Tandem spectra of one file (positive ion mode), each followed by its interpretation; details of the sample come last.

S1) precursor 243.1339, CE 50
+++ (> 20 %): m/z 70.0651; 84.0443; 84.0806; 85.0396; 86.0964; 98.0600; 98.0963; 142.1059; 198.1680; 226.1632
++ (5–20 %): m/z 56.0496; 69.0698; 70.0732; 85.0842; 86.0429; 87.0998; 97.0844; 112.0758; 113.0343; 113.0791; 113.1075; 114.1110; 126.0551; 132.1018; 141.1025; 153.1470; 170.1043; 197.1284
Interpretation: C11H19N2O4+; most likely C11H18N2O4 as [M+H]+. No structure assigned. Likely class: Carboxylic acids and derivatives. The spectrum may be mixed. It comes off at 2.9 min.
Peak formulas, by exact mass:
197.1284: C10H17N2O2+ (CH2O2 lost)
141.1025: C7H13N2O+ (C4H6O3 lost)
132.1018: C6H14NO2+ (C5H5NO2 lost)
126.0551: C6H8NO2+ (C5H11NO2 lost)
113.1075: C6H13N2+ (C5H6O4 lost)
113.0343: C4H5N2O2+ (C7H14O2 lost)
112.0758: C6H10NO+ (C5H9NO3 lost)
98.0963: C6H12N+ (C5H7NO4 lost)
98.0600: C5H8NO+ (C6H11NO3 lost)
86.0964: C5H12N+ (C6H7NO4 lost)
85.0396: C3H5N2O+ (C8H14O3 lost)
84.0806: C5H10N+ (C6H9NO4 lost)
84.0443: C4H6NO+ (C7H13NO3 lost)
70.0651: C4H8N+ (C7H11NO4 lost)
69.0698: C5H9+ (C6H10N2O4 lost)
56.0496: C3H6N+ (C8H13NO4 lost)

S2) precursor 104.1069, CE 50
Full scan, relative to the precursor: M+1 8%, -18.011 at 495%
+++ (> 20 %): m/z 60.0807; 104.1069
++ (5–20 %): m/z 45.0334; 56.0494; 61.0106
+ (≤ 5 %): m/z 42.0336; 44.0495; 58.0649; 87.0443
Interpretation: [M]+ of C5H14NO, probably Choline, C[N+](C)(C)CCO. Likely class: Organonitrogen compounds. It comes off at 2.9 min.
Ranked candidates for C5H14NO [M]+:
Choline, C[N+](C)(C)CCO (0.89)
not listed (0.11)
Peak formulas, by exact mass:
104.1069: precursor
60.0807: C3H10N+ protonated trimethylamine
58.0649: C3H8N+ dimethyliminium
56.0494: C3H6N+ (C2H8O lost)
45.0334: C2H5O+ (C3H9N lost)
44.0495: C2H6N+ (C3H8O lost)

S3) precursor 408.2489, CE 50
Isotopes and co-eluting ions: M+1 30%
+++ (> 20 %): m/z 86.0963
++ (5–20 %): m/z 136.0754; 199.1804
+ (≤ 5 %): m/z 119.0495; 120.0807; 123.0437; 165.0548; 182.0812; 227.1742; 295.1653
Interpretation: Tentatively Leu-Ile-Tyr, CCC(C)C(NC(=O)C(N)CC(C)C)C(=O)NC(Cc1ccc(O)cc1)C(=O)O or a related isomer (C21H33N3O5, [M+H]+). It comes off at 2.9 min.
Ranked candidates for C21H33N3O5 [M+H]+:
Leu-Leu-Tyr, CC(C)CC(N)C(=O)NC(CC(C)C)C(=O)NC(Cc1ccc(O)cc1)C(=O)O (0.16)
Ile-Leu-Tyr, CCC(C)C(N)C(=O)NC(CC(C)C)C(=O)NC(Cc1ccc(O)cc1)C(=O)O (0.09)
Leu-Ile-Tyr, CCC(C)C(NC(=O)C(N)CC(C)C)C(=O)NC(Cc1ccc(O)cc1)C(=O)O (0.06)
Ile-Ile-Tyr, CCC(C)C(N)C(=O)NC(C(=O)NC(Cc1ccc(O)cc1)C(=O)O)C(C)CC (0.04)
not listed (0.65)
Peak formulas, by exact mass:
199.1804: C11H23N2O+
136.0754: C8H10NO+
86.0963: C5H12N+

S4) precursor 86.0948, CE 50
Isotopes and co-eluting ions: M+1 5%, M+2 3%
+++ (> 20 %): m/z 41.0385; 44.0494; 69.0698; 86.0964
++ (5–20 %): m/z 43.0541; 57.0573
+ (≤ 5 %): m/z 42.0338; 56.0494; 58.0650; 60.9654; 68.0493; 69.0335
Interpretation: C5H12N+; most likely C5H11N as [M+H]+. No structure assigned. It comes off at 2.8 min.
Ranked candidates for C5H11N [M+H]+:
Piperidine, C1CCNCC1 (0.11)
not listed (0.89)
Peak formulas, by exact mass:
86.0964: precursor
69.0698: C5H9+ (NH3 lost)
44.0494: C2H6N+ (C3H6 lost)
43.0541: C3H7+ (C2H5N lost)
42.0338: C2H4N+ (C3H8 lost)
41.0385: C3H5+ (C2H7N lost)

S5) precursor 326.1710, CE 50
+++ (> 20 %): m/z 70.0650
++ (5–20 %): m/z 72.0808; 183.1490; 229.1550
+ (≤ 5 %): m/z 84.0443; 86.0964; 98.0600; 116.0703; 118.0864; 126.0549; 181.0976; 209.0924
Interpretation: C15H24N3O5+; most likely C15H23N3O5 as [M+H]+. No structure assigned. The spectrum may be mixed. It comes off at 2.9 min.
Ranked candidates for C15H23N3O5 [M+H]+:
CC(C)C(NC(=O)C1CCCN1C(=O)C1CCC(=O)N1)C(=O)O (in silico) (0.10)
not listed (0.90)
Peak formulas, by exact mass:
229.1550: C11H21N2O3+ (C4H3NO2 lost)
183.1490: C10H19N2O+ (C5H5NO4 lost)
86.0964: C5H12N+
84.0443: C4H6NO+
72.0808: C4H10N+
70.0650: C4H8N+

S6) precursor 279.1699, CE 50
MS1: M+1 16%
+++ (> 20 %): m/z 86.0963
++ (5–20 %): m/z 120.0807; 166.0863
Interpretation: Tentatively H-Leu-Phe-OH, CC(C)CC(N)C(=O)NC(Cc1ccccc1)C(=O)O or a related isomer (C15H22N2O3, [M+H]+). It comes off at 2.9 min.
Ranked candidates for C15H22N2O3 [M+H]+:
H-Leu-Phe-OH, CC(C)CC(N)C(=O)NC(Cc1ccccc1)C(=O)O (0.53)
H-Ile-Phe, CCC(C)C(N)C(=O)NC(Cc1ccccc1)C(=O)O (0.06)
not listed (0.41)
Peak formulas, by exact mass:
166.0863: C9H12NO2+ (C6H11NO lost)
120.0807: C8H10N+ (C7H13NO3 lost)
86.0963: C5H12N+ (C10H11NO3 lost)

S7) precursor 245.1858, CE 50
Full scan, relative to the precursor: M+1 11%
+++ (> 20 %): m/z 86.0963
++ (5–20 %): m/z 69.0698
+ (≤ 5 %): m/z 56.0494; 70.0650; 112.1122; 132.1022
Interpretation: Tentatively H-Leu-Ile-OH, CCC(C)C(NC(=O)C(N)CC(C)C)C(=O)O or a related isomer (C12H24N2O3, [M+H]+). It comes off at 2.9 min.
Ranked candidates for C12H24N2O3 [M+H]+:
Isoleucylisoleucine, CCC(C)C(N)C(=O)NC(C(=O)O)C(C)CC (0.06)
Leucylleucine, CC(C)CC(N)C(=O)NC(CC(C)C)C(=O)O (0.05)
H-Leu-Ile-OH, CCC(C)C(NC(=O)C(N)CC(C)C)C(=O)O (0.05)
H-Ile-Leu-OH, CCC(C)C(N)C(=O)NC(CC(C)C)C(=O)O (0.04)
not listed (0.80)
Peak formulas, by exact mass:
86.0963: C5H12N+ (C7H13NO3 lost)
69.0698: C5H9+ (C7H16N2O3 lost)

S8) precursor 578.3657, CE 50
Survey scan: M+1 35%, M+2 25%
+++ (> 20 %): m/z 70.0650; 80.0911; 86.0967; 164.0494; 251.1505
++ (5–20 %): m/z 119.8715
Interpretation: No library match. Formula: undetermined. Small ions: 86.0967 C5H12N+, 70.0650 C4H8N+. It comes off at 2.9 min.

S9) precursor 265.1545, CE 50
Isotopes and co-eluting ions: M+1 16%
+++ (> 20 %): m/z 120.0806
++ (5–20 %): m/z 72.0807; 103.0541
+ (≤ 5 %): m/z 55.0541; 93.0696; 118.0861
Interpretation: Likely Phenylalanylvaline, CC(C)C(NC(=O)C(N)Cc1ccccc1)C(=O)O or a close isomer (C14H20N2O3, [M+H]+). Likely class: Carboxylic acids and derivatives. It comes off at 2.9 min.
Ranked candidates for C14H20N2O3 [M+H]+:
Phenylalanylvaline, CC(C)C(NC(=O)C(N)Cc1ccccc1)C(=O)O (0.79)
not listed (0.21)
Peak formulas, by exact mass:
120.0806: C8H10N+ (C6H11NO3 lost)
103.0541: C8H7+ (C6H14N2O3 lost)
72.0807: C4H10N+ (C10H11NO3 lost)

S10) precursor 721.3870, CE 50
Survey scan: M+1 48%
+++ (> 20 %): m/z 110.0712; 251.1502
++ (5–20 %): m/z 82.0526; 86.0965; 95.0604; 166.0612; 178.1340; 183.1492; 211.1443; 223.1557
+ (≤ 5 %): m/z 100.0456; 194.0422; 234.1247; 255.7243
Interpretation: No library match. Formula: undetermined. Small ions: 110.0712 C5H8N3+, 95.0604 C5H7N2+, 86.0965 C5H12N+. It comes off at 2.9 min.

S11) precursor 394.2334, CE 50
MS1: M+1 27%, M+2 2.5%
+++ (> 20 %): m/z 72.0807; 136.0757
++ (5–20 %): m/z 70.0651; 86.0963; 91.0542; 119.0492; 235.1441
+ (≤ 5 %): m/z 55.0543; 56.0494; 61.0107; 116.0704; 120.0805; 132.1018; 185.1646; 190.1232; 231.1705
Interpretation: Tentatively Tyr-Val-Leu, CC(C)CC(NC(=O)C(NC(=O)C(N)Cc1ccc(O)cc1)C(C)C)C(=O)O or a related isomer (C20H31N3O5, [M+H]+). It comes off at 2.9 min.
Ranked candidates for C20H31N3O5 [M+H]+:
Tyr-Val-Leu, CC(C)CC(NC(=O)C(NC(=O)C(N)Cc1ccc(O)cc1)C(C)C)C(=O)O (0.25)
Tyr-Val-Ile, CCC(C)C(NC(=O)C(NC(=O)C(N)Cc1ccc(O)cc1)C(C)C)C(=O)O (0.07)
not listed (0.68)
Peak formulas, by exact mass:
235.1441: C13H19N2O2+ (C7H13NO3 lost)
136.0757: C8H10NO+
119.0492: C8H7O+
91.0542: C7H7+
86.0963: C5H12N+
72.0807: C4H10N+
70.0651: C4H8N+

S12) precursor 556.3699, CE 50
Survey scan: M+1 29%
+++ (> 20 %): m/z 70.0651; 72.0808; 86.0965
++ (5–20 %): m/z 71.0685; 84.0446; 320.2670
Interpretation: Ion formula probably C27H50N5O7+. It comes off at 2.9 min.
Peak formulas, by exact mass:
86.0965: C5H12N+
84.0446: C4H6NO+
72.0808: C4H10N+
70.0651: C4H8N+

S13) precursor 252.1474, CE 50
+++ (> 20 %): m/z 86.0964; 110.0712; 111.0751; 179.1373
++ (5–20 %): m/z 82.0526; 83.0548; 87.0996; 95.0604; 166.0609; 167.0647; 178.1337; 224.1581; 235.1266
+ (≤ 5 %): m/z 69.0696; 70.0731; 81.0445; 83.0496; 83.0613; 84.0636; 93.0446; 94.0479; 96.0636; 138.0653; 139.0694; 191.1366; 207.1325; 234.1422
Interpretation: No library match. Formula: undetermined. Small ions: 110.0712 C5H8N3+, 95.0604 C5H7N2+, 86.0964 C5H12N+. The spectrum may be mixed. It comes off at 2.9 min.

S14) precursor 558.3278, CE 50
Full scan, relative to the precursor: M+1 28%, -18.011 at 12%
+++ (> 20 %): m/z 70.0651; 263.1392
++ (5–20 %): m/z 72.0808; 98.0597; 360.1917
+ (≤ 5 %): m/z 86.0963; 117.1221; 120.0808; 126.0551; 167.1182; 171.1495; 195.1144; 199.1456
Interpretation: Likely CC(C)C(N)C(=O)NC(C(=O)N1CCCC1C(=O)N1CCCC1C(=O)NC(Cc1ccccc1)C(=O)O)C(C)C or a close isomer (C29H43N5O6, [M+H]+). It comes off at 2.9 min.
Ranked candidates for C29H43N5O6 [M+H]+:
CC(C)C(N)C(=O)NC(C(=O)N1CCCC1C(=O)N1CCCC1C(=O)NC(Cc1ccccc1)C(=O)O)C(C)C (0.78)
not listed (0.22)
Peak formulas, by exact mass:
360.1917: C19H26N3O4+ (C10H18N2O2 lost)
263.1392: C14H19N2O3+
126.0551: C6H8NO2+
98.0597: C5H8NO+
72.0808: C4H10N+
70.0651: C4H8N+

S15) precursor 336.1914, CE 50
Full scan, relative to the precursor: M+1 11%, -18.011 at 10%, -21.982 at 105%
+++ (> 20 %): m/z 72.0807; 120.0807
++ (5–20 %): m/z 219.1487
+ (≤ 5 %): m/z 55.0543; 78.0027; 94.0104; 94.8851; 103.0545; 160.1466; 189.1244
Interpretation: C17H26N3O4+; most likely C17H25N3O4 as [M+H]+. No structure assigned. It comes off at 2.9 min.
Ranked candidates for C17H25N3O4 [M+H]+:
Phe-Val-Ala, CC(NC(=O)C(NC(=O)C(N)Cc1ccccc1)C(C)C)C(=O)O (0.30)
Val-Phe-Ala, CC(NC(=O)C(Cc1ccccc1)NC(=O)C(N)C(C)C)C(=O)O (0.09)
Val-Ala-Phe, CC(NC(=O)C(N)C(C)C)C(=O)NC(Cc1ccccc1)C(=O)O (0.04)
not listed (0.57)
Peak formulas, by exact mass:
219.1487: C13H19N2O+ (C4H7NO3 lost)
120.0807: C8H10N+
103.0545: C8H7+
72.0807: C4H10N+

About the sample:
Sample origin: Escherichia coli
MS platform: Thermo Orbitrap Exploris 240
Strain: clinical isolate
Time: 2 h
Material: culture supernatant
Dose: 4x MIC
Title: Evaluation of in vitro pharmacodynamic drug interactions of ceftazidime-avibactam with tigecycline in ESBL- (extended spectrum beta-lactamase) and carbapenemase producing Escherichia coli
